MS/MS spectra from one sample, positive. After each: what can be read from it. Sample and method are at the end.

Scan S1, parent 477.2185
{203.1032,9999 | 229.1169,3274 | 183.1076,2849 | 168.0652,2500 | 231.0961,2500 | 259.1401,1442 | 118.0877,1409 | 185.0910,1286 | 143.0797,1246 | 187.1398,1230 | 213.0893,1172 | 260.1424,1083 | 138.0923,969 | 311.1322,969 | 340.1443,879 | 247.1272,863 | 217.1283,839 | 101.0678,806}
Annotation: Best ion formula, uncertain: C19H33N4O10+. Confidence 0.59. RT = 164 s.
Fragment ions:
168.0652 C8H10NO3+
183.1076 C4H15N4O4+
185.0910 C8H13N2O3+
203.1032 C8H15N2O4+
213.0893 C12H11N3O+•
217.1283 C8H17N4O3+
259.1401 C10H19N4O4+
Candidates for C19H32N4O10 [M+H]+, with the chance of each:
8% CC(C)C(NC(=O)C(CCC(=O)O)NC(=O)C(CCC(=O)O)NC(=O)C(N)C(C)O)C(=O)O (in silico)
4% O=C(O)CCC(C(=O)O)N1CCN(CC(=O)O)CCN(CC(=O)O)CCN(CC(=O)O)CC1
88% other

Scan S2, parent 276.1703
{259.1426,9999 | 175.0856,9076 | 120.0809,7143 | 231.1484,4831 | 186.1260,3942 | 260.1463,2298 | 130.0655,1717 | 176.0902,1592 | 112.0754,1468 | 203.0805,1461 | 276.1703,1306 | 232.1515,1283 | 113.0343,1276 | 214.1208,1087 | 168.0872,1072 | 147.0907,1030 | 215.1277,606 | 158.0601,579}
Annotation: The ion is C15H22N3O2+. Confidence 1.00. RT = 160 s.
Fragment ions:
112.0754 C6H10NO+
113.0343 C4H5N2O2+
120.0809 C8H10N+
130.0655 C9H8N+
147.0907 C9H11N2+
158.0601 C10H8NO+
175.0856 C10H11N2O+
203.0805 C11H11N2O2+
231.1484 C14H19N2O+
276.1703 precursor
Candidates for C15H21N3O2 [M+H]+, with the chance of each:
18% 3-(4-aminobutyl)-6-benzylpiperazine-2,5-dione, NCCCCC1NC(=O)C(Cc2ccccc2)NC1=O
3% CC(C)(N)CC1NC(=O)C(Cc2ccccc2)NC1=O (in silico)
79% other

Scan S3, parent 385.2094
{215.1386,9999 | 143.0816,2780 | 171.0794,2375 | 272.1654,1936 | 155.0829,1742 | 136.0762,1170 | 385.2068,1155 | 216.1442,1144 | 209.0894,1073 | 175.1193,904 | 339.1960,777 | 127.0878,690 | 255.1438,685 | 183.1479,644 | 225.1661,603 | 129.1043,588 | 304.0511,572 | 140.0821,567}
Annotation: Best ion formula, uncertain: C17H29N4O6+. A better scan would help confirm this. Confidence 0.67. RT = 164 s.
Fragment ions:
136.0762 C8H10NO+
140.0821 C6H10N3O+
143.0816 C6H11N2O2+
171.0794 C12H11O+
175.1193 C6H15N4O2+
183.1479 C10H19N2O+
215.1386 C10H19N2O3+
255.1438 C11H19N4O3+
385.2068 precursor

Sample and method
Species: Cutibacterium acnes
Acquired on: maXis
Study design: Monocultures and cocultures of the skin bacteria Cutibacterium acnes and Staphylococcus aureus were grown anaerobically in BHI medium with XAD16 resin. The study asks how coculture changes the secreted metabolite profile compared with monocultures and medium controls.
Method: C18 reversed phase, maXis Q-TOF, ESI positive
Medium: BHI with XAD16
Strain: KPA171202
Setting: anaerobic
Material: culture XAD16 extract
Treatment: monoculture
Extract: methanol-water (4:1)
Title: C.acnes and S.aureus BHI coculture Pre XAD
Tags: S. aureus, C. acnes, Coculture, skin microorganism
